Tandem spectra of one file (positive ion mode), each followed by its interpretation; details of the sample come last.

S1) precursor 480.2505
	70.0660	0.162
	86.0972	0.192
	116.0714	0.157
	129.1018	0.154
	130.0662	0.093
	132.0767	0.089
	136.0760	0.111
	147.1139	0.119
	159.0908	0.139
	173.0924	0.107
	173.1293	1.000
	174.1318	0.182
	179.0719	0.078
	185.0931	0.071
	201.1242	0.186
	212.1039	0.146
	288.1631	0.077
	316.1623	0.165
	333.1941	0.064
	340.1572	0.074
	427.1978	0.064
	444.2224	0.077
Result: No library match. No formula scored well. Small ions: 173.0924 C7H13N2O3+, 136.0760 C8H10NO+, 116.0714 C5H10NO2+, 86.0972 C5H12N+. Elutes at 3.1 min.

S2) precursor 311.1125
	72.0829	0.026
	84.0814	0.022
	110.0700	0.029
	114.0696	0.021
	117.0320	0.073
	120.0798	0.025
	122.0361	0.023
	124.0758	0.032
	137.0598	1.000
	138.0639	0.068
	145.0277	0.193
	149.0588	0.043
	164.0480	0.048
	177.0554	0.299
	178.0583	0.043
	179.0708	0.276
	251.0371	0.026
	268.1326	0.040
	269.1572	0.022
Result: Ion formula probably C15H19O7+. Possibly formed in the source. Elutes at 3.2 min.
Assigned peaks: 137.0598: C8H9O2+; 145.0277: C9H5O2+; 177.0554: C10H9O3+; 179.0708: C10H11O3+

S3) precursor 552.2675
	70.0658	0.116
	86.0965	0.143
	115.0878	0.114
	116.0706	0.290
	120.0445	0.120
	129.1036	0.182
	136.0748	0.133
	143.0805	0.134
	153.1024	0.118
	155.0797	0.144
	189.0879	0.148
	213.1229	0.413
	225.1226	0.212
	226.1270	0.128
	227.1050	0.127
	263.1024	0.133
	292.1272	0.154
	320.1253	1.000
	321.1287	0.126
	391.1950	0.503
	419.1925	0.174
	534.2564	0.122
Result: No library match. Candidate ion formulas, none certain: C25H38N5O9+ 0.15. Neutral losses: H2O to 534.2564. Small ions: 153.1024 C8H13N2O+, 116.0706 C5H10NO2+, 86.0965 C5H12N+, 70.0658 C4H8N+. Elutes at 3.2 min.

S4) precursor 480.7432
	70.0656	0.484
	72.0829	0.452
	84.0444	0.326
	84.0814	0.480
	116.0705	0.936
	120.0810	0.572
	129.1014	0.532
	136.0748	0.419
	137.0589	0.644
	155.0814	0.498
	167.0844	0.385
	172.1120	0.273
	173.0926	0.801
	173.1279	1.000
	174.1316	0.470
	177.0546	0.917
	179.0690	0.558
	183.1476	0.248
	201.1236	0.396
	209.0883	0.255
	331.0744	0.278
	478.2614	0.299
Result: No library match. No formula scored well. Small ions: 173.0926 C7H13N2O3+, 172.1120 C12H14N+, 155.0814 C7H11N2O2+, 120.0810 C8H10N+, 116.0705 C5H10NO2+, 84.0814 C5H10N+, 84.0444 C4H6NO+, 70.0656 C4H8N+. Elutes at 3.2 min.

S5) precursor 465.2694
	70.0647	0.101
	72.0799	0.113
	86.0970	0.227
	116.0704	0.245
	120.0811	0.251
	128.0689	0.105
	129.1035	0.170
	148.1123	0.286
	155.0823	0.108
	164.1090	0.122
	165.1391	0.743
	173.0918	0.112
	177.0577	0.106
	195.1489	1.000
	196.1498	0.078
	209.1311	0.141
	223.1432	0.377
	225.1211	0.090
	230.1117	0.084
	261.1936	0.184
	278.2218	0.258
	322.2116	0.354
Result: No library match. No formula scored well. Small ions: 173.0918 C7H13N2O3+, 165.1391 C10H17N2+, 155.0823 C7H11N2O2+, 148.1123 C10H14N+, 120.0811 C8H10N+, 116.0704 C5H10NO2+, 86.0970 C5H12N+, 70.0647 C4H8N+. Elutes at 3.2 min.

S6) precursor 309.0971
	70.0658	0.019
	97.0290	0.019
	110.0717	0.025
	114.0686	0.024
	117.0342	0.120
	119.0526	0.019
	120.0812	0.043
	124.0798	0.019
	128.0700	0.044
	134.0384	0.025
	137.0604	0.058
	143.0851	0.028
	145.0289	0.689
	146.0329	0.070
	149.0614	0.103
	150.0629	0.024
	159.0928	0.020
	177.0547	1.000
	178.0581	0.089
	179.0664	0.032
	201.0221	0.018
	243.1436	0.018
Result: Ion C15H17O7+, likely [M+H]+ of C15H16O7; structure open. Likely class: Cinnamic acids and derivatives. Elutes at 3.2 min.
Assigned peaks: 117.0342: C8H5O+; 137.0604: C8H9O2+; 145.0289: C9H5O2+; 177.0547: C10H9O3+

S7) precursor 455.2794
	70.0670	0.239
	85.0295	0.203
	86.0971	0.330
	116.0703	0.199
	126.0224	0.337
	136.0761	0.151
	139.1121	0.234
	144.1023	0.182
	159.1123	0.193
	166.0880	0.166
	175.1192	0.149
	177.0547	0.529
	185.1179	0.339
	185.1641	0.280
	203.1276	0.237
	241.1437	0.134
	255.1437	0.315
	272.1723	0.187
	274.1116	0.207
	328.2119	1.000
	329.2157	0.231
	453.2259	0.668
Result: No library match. No formula scored well. Small ions: 144.1023 C7H14NO2+, 139.1121 C9H15O+, 136.0761 C8H10NO+, 116.0703 C5H10NO2+, 86.0971 C5H12N+. Elutes at 3.2 min.

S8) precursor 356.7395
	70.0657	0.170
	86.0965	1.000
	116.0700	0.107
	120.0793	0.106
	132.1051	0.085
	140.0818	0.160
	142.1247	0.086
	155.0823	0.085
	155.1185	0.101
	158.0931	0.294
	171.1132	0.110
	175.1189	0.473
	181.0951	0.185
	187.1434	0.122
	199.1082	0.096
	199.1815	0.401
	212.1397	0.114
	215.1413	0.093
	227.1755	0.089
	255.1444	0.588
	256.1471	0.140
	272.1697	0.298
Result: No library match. No formula scored well. Small ions: 155.1185 C8H15N2O+, 155.0823 C7H11N2O2+, 140.0818 C6H10N3O+, 86.0965 C5H12N+, 70.0657 C4H8N+. Elutes at 3.2 min.

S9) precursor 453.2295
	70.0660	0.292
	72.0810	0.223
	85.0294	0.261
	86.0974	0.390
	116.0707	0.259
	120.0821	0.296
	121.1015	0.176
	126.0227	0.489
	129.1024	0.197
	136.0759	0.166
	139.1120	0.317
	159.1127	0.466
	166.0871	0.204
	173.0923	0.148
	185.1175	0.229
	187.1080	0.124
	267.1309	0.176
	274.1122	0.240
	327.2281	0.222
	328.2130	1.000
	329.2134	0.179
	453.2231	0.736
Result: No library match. No formula scored well. Small ions: 173.0923 C7H13N2O3+, 166.0871 C9H12NO2+, 159.1127 C7H15N2O2+, 139.1120 C9H15O+, 136.0759 C8H10NO+, 129.1024 C6H13N2O+, 121.1015 C9H13+, 116.0707 C5H10NO2+, 72.0810 C4H10N+. Elutes at 3.3 min.

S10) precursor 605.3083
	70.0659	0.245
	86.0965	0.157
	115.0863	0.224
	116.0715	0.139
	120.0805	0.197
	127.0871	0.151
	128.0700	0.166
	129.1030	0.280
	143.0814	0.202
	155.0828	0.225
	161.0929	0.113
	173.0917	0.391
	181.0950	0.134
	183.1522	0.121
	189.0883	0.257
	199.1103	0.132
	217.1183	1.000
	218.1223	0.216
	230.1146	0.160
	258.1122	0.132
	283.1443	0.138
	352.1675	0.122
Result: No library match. No formula scored well. Small ions: 173.0917 C7H13N2O3+, 161.0929 C6H13N2O3+, 143.0814 C6H11N2O2+, 129.1030 C6H13N2O+, 127.0871 C6H11N2O+, 120.0805 C8H10N+, 115.0863 C5H11N2O+, 86.0965 C5H12N+, 70.0659 C4H8N+. Elutes at 3.3 min.

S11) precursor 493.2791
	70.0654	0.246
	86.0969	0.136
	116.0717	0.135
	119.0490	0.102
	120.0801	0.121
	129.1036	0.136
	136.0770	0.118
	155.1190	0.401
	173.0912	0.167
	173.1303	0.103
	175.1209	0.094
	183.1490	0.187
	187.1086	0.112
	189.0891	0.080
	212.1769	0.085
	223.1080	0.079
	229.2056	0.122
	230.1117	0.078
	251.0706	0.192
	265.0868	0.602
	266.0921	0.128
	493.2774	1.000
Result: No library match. No formula scored well. Small ions: 86.0969 C5H12N+, 70.0654 C4H8N+. Elutes at 3.3 min.

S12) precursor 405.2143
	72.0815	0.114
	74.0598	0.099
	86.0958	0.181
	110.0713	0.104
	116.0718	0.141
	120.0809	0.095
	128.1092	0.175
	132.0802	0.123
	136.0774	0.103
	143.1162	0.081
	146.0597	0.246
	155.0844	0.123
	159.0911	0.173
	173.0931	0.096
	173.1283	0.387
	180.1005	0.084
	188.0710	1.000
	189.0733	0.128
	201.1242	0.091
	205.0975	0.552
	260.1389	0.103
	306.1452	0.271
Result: [M+H]+ of C20H28N4O5; probably CC(C)C(N)C(=O)NC(C(=O)NC(Cc1c[nH]c2ccccc12)C(=O)O)C(C)O or a near isomer. Likely class: Polypeptides. Elutes at 3.3 min.
Assigned peaks: 72.0815: C4H10N+; 74.0598: C3H8NO+; 86.0958: C5H12N+; 110.0713: C5H8N3+; 120.0809: C8H10N+; 132.0802: C9H10N+; 146.0597: C9H8NO+; 159.0911: C10H11N2+; 173.0931: C7H13N2O3+; 173.1283: C8H17N2O2+; 188.0710: C11H10NO2+; 201.1242: C9H17N2O3+; 205.0975: C11H13N2O2+; 260.1389: C14H18N3O2+; 306.1452: C15H20N3O4+ (C5H9NO lost)
Possible structures for C20H28N4O5 [M+H]+ (probability): CC(C)C(N)C(=O)NC(C(=O)NC(Cc1c[nH]c2ccccc12)C(=O)O)C(C)O 0.71; something else 0.29

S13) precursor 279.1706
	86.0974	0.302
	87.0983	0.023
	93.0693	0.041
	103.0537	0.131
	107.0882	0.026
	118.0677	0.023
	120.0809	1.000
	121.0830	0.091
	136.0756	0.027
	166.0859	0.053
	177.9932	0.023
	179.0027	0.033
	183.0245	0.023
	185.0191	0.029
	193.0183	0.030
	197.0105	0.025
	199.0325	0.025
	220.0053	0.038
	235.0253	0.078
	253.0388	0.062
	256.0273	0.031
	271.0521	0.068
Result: Tentatively 2-[[(2S)-2-amino-3-phenylpropanoyl]amino]hexanoic acid, CCCCC(NC(=O)C(N)Cc1ccccc1)C(=O)O or a related isomer (C15H22N2O3, [M+H]+). Likely class: Carboxylic acids and derivatives. A better scan would help confirm this. Elutes at 3.3 min.
Assigned peaks: 86.0974: C5H12N+; 93.0693: C7H9+; 103.0537: C8H7+; 120.0809: C8H10N+; 166.0859: C9H12NO2+

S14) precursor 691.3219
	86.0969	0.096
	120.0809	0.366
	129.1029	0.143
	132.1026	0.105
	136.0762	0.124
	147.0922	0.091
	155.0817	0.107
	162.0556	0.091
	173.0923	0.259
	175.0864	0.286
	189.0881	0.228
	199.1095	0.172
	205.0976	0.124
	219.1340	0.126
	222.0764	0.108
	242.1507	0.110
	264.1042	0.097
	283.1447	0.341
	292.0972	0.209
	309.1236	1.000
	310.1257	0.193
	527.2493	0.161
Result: Ion formula probably C33H47N4O12+. A better scan would help confirm this. Elutes at 3.4 min.
Assigned peaks: 86.0969: C5H12N+; 120.0809: C8H10N+; 129.1029: C6H13N2O+; 132.1026: C6H14NO2+; 136.0762: C8H10NO+; 147.0922: C9H11N2+; 155.0817: C7H11N2O2+; 162.0556: C9H8NO2+; 173.0923: C7H13N2O3+; 175.0864: C10H11N2O+; 189.0881: C7H13N2O4+; 205.0976: C11H13N2O2+; 219.1340: C9H19N2O4+; 222.0764: C11H12NO4+; 242.1507: C11H20N3O3+; 283.1447: C17H19N2O2+; 292.0972: C18H14NO3+; 309.1236: C18H17N2O3+

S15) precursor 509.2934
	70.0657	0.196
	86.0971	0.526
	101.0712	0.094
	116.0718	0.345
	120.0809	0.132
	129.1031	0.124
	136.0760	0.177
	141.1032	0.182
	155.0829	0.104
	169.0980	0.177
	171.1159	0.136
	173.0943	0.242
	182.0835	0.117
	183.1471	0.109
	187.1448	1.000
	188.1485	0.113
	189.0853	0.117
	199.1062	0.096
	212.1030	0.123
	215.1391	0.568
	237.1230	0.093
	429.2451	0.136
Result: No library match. No formula scored well. Small ions: 136.0760 C8H10NO+, 120.0809 C8H10N+, 101.0712 C4H9N2O+, 86.0971 C5H12N+, 70.0657 C4H8N+. Elutes at 3.4 min.

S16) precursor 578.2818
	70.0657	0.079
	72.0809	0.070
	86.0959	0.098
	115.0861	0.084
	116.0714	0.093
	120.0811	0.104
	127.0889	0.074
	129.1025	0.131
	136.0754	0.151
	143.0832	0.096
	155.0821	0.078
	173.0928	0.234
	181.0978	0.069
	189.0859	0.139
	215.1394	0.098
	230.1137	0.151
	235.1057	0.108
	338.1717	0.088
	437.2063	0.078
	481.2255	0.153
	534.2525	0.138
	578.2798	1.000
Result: Ion C27H40N5O9+, likely [M+H]+ of C27H39N5O9; structure open. Likely class: Polypeptides. A better scan would help confirm this. Elutes at 3.4 min.
Assigned peaks: 70.0657: C4H8N+; 72.0809: C4H10N+; 86.0959: C5H12N+; 115.0861: C5H11N2O+; 116.0714: C5H10NO2+; 120.0811: C8H10N+; 129.1025: C6H13N2O+; 136.0754: C8H10NO+; 155.0821: C7H11N2O2+; 173.0928: C7H13N2O3+; 181.0978: C9H13N2O2+; 215.1394: C10H19N2O3+; 230.1137: C9H16N3O4+; 338.1717: C16H24N3O5+; 437.2063: C25H29N2O5+; 578.2798: C27H40N5O9+ precursor
Possible structures for C27H39N5O9 [M+H]+ (probability): CC(C)CC(NC(=O)C(Cc1ccccc1)NC(=O)C(N)CC(=O)O)C(=O)N1CCCC1C(=O)NC(CO)C(=O)O (in silico) 0.10; CCC(C)C(NC(=O)C(Cc1ccccc1)NC(=O)C(N)CC(=O)O)C(=O)N1CCCC1C(=O)NC(CO)C(=O)O (in silico) 0.06; something else 0.84

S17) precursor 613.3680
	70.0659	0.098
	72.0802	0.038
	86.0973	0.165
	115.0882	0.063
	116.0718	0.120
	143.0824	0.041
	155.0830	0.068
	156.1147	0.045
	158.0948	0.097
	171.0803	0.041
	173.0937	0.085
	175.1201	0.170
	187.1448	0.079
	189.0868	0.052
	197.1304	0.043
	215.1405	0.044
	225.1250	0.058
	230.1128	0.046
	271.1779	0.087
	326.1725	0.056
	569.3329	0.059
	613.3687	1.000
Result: Ion C27H49N8O8+, likely [M+H]+ of C27H48N8O8; structure open. Likely class: Polypeptides. A better scan would help confirm this. Elutes at 3.4 min.
Assigned peaks: 70.0659: C4H8N+; 72.0802: C4H10N+; 86.0973: C5H12N+; 143.0824: C6H11N2O2+; 171.0803: C12H11O+; 187.1448: C9H19N2O2+; 189.0868: C7H13N2O4+; 230.1128: C7H14N6O3+•; 613.3687: C27H49N8O8+ precursor

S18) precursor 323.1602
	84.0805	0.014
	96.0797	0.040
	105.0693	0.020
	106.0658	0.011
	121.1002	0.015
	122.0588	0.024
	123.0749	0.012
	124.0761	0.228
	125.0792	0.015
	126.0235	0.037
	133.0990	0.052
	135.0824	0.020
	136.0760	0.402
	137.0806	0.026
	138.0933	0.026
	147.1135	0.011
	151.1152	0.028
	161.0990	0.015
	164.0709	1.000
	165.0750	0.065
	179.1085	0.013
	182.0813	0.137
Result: Ion formula probably C16H23N2O5+. Elutes at 3.4 min.
Assigned peaks: 124.0761: C7H10NO+; 136.0760: C8H10NO+; 164.0709: C9H10NO2+; 182.0813: C9H12NO3+

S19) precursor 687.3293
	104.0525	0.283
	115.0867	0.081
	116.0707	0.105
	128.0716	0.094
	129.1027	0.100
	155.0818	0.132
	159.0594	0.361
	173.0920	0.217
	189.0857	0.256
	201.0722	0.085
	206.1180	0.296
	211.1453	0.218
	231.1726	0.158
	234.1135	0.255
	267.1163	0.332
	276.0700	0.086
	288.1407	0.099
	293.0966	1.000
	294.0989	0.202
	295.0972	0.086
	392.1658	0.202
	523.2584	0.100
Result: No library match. No formula scored well. Small ions: 173.0920 C7H13N2O3+, 155.0818 C7H11N2O2+, 129.1027 C6H13N2O+, 116.0707 C5H10NO2+, 115.0867 C5H11N2O+. Elutes at 3.4 min.

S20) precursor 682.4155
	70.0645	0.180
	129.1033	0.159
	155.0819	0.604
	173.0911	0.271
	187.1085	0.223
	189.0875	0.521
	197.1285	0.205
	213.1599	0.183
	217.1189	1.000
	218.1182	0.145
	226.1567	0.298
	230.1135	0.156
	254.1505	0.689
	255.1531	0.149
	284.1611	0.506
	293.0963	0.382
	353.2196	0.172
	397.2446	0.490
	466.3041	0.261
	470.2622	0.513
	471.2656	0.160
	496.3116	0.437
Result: Ion C32H56N7O9+, likely [M+H]+ of C32H55N7O9; structure open. Elutes at 3.5 min.
Assigned peaks: 70.0645: C4H8N+; 129.1033: C6H13N2O+; 155.0819: C7H11N2O2+; 187.1085: C8H15N2O3+; 189.0875: C7H13N2O4+; 197.1285: C10H17N2O2+; 213.1599: C11H21N2O2+; 218.1182: C13H16NO2+; 230.1135: C9H16N3O4+; 254.1505: C12H20N3O3+; 293.0963: C22H13O+; 353.2196: C17H29N4O4+; 470.2622: C21H36N5O7+

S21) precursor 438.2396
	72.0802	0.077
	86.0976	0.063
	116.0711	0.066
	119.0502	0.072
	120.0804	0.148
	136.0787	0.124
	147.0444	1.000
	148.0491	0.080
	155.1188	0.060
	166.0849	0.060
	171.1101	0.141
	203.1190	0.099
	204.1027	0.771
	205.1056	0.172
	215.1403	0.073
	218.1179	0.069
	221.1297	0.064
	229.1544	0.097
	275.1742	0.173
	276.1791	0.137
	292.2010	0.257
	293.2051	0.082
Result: Tentatively Dicoumaroyl Spermidine, O=C(C=Cc1ccc(O)cc1)NCCCCNCCCNC(=O)C=Cc1ccc(O)cc1 (C25H31N3O4, [M+H]+). Elutes at 3.5 min.
Assigned peaks: 72.0802: C4H10N+; 116.0711: C5H10NO2+; 119.0502: C8H7O+; 120.0804: C8H10N+; 147.0444: C9H7O2+; 155.1188: C8H15N2O+; 203.1190: C12H15N2O+; 204.1027: C12H14NO2+; 215.1403: C10H19N2O3+; 218.1179: C13H16NO2+; 221.1297: C12H17N2O2+; 229.1544: C11H21N2O3+
Possible structures for C25H31N3O4 [M+H]+ (probability): Dicoumaroyl Spermidine, O=C(C=Cc1ccc(O)cc1)NCCCCNCCCNC(=O)C=Cc1ccc(O)cc1 0.56; O=C1CC(c2ccc(O)cc2)NCCCN(C(=O)C=Cc2ccc(O)cc2)CCCCN1 0.14; something else 0.30

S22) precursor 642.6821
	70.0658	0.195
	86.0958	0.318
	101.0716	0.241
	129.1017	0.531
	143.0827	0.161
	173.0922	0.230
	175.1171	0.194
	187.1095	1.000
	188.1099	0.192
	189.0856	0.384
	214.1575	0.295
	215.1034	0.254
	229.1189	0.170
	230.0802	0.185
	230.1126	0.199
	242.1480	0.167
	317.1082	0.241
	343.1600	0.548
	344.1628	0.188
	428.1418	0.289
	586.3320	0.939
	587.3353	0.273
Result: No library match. No formula scored well. Small ions: 173.0922 C7H13N2O3+, 101.0716 C4H9N2O+, 70.0658 C4H8N+. Elutes at 3.5 min.

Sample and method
Organism: Acinonyx jubatus
Instrument: maXis
Health: healthy
Material: feces
Method: C18 positive ESI maXis
Time: DAY 60
Title: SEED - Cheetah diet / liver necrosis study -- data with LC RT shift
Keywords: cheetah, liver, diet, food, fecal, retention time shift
